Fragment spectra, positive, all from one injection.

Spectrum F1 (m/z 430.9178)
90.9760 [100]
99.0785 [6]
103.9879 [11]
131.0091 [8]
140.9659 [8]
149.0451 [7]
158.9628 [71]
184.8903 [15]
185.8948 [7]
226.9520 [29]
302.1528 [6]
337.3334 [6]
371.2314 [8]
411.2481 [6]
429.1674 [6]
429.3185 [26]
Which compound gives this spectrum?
Reads as inorganic or metal-containing ion. Estimated probability 0.80. Elutes at 406 s.

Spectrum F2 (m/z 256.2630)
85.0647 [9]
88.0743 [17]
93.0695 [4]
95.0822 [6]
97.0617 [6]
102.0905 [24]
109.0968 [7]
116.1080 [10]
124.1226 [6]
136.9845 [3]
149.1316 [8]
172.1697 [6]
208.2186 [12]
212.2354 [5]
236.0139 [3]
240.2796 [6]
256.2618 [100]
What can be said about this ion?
C16H34NO+; most likely C16H33NO as [M+H]+. No structure assigned. Elutes at 414 s.

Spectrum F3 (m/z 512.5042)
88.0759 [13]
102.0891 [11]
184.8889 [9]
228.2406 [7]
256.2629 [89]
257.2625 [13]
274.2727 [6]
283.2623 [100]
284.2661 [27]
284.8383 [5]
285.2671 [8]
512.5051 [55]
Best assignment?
Ion formula C32H66NO3+; adduct and structure open. This scan alone may not settle the call. Estimated probability 0.91. Elutes at 404 s.
Annotated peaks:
- 512.5051: C32H66NO3+ precursor
- 283.2623: C18H35O2+
- 274.2727: C16H36NO2+
- 256.2629: C16H34NO+
- 88.0759: C4H10NO+

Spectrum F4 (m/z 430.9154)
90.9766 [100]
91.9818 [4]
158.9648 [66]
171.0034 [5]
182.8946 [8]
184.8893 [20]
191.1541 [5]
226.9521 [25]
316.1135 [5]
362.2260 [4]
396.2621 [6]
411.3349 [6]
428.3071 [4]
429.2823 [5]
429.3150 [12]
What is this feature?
Likely salt cluster ion: C6H6O12Na7+. Estimated probability 0.84. Elutes at 412 s.

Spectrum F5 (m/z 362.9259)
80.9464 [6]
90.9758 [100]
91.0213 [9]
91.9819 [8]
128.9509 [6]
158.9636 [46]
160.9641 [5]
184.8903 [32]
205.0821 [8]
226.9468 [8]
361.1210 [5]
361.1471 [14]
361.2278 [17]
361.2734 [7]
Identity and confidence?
Reads as inorganic or metal-containing ion. Estimated probability 0.80. Elutes at 412 s.

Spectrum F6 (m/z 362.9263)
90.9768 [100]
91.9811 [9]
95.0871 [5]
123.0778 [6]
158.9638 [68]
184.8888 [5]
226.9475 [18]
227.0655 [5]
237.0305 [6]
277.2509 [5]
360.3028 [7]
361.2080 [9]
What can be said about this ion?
Reads as inorganic or metal-containing ion. Estimated probability 0.80. Elutes at 419 s.

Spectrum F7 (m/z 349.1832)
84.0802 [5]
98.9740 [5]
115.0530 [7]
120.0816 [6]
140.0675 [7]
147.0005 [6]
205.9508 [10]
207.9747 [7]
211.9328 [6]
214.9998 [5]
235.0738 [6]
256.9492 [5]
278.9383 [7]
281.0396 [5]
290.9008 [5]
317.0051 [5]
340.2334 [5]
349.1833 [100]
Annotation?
Ion formula probably C18H23F2N4O+. This scan alone may not settle the call. Elutes at 146 s.

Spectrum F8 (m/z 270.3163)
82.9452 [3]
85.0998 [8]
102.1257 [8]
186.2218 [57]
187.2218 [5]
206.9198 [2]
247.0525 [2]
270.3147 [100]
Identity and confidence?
Ion formula C18H40N+; adduct and structure open. This scan alone may not settle the call. Estimated probability 0.90. Elutes at 312 s.
Annotated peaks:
- 270.3147: C18H40N+ precursor
- 186.2218: C12H28N+ (loss of C6H12)

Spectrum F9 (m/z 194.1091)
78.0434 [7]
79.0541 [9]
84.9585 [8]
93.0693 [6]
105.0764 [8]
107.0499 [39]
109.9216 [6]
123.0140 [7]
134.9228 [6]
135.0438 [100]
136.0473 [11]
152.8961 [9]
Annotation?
No formula scored well. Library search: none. Elutes at 281 s.

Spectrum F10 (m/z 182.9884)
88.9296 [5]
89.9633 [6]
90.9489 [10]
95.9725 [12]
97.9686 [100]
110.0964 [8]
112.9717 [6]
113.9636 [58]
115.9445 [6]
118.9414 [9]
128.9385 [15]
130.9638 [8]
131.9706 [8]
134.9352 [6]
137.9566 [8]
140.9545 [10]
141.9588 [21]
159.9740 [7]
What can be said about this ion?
Reads as inorganic or metal-containing ion. Estimated probability 0.80. Elutes at 99 s.

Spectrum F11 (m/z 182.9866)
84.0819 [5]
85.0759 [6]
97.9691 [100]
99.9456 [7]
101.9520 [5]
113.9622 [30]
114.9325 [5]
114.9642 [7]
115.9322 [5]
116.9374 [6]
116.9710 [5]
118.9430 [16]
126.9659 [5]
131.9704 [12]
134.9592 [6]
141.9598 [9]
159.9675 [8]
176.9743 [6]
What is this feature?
Reads as inorganic or metal-containing ion. Estimated probability 0.80. Elutes at 110 s.

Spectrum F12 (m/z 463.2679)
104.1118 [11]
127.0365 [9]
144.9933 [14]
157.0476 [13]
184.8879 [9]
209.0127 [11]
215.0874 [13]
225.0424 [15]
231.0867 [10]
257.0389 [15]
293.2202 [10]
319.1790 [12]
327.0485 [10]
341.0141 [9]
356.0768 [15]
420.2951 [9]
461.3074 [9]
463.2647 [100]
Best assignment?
Ion formula probably C24H40NaO7+. This scan alone may not settle the call. Elutes at 388 s.

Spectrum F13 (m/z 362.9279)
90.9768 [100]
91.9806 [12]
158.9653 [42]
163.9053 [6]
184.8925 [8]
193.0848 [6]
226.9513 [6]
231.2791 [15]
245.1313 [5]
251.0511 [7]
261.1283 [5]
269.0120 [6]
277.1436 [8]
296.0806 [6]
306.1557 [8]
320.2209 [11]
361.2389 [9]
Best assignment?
Likely salt cluster ion: C2H9O10SNa6+. Estimated probability 0.97. Elutes at 408 s.

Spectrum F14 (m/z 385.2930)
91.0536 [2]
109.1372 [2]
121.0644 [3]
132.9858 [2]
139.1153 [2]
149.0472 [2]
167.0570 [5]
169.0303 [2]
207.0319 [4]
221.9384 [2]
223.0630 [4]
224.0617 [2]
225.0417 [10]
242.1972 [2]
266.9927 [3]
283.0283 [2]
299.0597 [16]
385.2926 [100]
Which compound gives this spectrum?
Reads as siloxane background ion. Estimated probability 0.95. Elutes at 393 s.

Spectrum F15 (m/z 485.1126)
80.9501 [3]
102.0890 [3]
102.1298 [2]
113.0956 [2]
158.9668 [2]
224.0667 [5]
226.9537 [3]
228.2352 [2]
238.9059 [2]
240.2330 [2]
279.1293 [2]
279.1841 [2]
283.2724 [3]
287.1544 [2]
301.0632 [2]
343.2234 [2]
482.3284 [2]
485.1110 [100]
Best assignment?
Ion formula C23H21F3N2NaO3S+; adduct and structure open. This ion alone may not settle the call. Elutes at 408 s.

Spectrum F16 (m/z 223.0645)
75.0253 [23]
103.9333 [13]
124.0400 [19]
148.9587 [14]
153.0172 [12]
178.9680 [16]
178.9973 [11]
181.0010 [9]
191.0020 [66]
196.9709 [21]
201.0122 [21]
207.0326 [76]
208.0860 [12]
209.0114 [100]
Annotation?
Ion formula probably C9H19S3+. Some main peaks are unassigned, so the spectrum may be mixed. Elutes at 356 s.

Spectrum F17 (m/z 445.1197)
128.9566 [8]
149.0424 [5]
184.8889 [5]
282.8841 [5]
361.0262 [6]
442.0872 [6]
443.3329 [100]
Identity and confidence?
Ion formula probably C23H20F3N2O2S+. This ion alone may not settle the call. Some main peaks are unassigned, so the spectrum may be mixed. Elutes at 409 s.

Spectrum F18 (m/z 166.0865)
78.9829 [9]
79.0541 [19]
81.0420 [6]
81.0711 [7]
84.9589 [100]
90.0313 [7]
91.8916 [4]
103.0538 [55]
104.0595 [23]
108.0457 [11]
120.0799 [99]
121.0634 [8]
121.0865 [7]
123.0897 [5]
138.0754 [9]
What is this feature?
Ion formula C9H12NO2+; adduct and structure open. This scan alone may not settle the call. Estimated probability 0.91. Elutes at 62 s.
Annotated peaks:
- 120.0799: C8H10N+ (loss of CH2O2)
- 103.0538: C8H7+ (loss of CH5NO2)
- 79.0541: C6H7+ (loss of C3H5NO2)

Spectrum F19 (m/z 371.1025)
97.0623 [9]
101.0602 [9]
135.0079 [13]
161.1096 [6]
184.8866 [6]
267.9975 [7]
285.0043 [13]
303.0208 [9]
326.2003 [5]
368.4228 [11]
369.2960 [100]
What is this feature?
Reads as siloxane background ion. This scan alone may not settle the call. Estimated probability 0.93. Elutes at 410 s.

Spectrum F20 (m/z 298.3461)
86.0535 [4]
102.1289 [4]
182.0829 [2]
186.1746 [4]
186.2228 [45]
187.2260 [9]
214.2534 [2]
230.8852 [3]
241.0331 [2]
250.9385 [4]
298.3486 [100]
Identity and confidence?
Ion formula C20H44N+; adduct and structure open. This scan alone may not settle the call. Elutes at 348 s.

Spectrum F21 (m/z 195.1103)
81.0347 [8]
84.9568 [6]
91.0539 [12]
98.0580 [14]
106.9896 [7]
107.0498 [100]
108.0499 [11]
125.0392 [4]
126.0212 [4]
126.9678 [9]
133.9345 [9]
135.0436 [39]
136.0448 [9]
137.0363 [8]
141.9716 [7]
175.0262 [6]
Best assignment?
No formula scored well. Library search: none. Elutes at 220 s.

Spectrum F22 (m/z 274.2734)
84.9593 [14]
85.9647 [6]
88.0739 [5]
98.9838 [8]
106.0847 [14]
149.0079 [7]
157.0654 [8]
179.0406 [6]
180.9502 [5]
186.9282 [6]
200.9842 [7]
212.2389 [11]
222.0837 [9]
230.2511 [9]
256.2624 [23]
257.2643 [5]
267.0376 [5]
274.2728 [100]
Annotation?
Ion formula C16H36NO2+; adduct and structure open. Elutes at 261 s.

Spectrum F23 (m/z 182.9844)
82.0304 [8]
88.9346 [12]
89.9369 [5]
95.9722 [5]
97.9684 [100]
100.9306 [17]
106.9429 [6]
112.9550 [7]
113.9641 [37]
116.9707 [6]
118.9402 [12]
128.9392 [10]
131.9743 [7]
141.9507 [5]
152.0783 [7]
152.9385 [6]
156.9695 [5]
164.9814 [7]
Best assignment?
Reads as inorganic or metal-containing ion. Estimated probability 0.80. Elutes at 81 s.

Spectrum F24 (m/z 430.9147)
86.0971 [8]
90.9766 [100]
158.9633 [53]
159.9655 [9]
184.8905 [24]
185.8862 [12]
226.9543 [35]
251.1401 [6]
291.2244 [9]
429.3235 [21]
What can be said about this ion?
Reads as inorganic or metal-containing ion. Estimated probability 0.80. Elutes at 405 s.

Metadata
Instrument: maXis
Method: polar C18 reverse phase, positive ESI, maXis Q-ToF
Run type: blank
Study: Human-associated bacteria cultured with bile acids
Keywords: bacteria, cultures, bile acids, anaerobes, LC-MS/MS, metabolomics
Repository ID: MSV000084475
